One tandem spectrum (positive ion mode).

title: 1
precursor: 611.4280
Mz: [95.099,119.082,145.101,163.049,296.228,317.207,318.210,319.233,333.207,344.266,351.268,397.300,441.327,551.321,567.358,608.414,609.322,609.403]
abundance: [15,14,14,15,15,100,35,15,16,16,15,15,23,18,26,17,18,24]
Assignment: Small ions: 145.101 C11H13+. Retention 6.7 min.

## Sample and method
Organism listed for the study: Homo sapiens
Mass spectrometer: maXis
Preparation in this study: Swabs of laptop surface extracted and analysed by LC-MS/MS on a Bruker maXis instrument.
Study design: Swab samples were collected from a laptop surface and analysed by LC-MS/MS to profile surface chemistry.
Setting: laptop surface
Material: laptop surface swab
Title: laptop v3
Keywords: Laptop
